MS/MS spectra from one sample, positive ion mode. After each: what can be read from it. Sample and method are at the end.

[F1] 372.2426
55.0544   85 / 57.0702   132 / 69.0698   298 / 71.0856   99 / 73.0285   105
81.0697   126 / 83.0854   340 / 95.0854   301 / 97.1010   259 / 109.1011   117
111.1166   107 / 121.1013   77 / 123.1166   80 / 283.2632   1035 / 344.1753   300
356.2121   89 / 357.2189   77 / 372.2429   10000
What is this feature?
Fragments with one fitting formula: 123.1166 C9H15+, 121.1013 C9H13+, 111.1166 C8H15+, 109.1011 C8H13+, 97.1010 C7H13+, 95.0854 C7H11+, 83.0854 C6H11+, 81.0697 C6H9+, 73.0285 C3H5O2+, 71.0856 C5H11+, 69.0698 C5H9+, 57.0702 C4H9+, 55.0544 C4H7+. It comes off at 6.6 min.

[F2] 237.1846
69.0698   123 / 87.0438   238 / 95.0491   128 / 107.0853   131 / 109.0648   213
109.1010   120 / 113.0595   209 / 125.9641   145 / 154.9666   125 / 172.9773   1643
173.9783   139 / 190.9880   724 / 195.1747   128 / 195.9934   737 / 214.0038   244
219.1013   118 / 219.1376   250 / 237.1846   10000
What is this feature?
C15H25O2+; most likely C15H24O2 as [M+H]+. No structure assigned. It comes off at 6.7 min.

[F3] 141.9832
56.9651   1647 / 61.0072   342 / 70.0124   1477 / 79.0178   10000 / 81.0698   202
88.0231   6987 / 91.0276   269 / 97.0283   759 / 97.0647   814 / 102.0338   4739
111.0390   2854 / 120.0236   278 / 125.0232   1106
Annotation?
Reads as chromium adduct ion (CrC2H6N2O2+). This scan alone may not settle the call. It comes off at 6.7 min.

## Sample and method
Acquired on: Q Exactive
Study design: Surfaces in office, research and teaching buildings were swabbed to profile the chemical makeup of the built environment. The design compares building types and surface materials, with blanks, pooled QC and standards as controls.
Run type: blank
Method: C18 positive ESI Q Exactive Plus
Project: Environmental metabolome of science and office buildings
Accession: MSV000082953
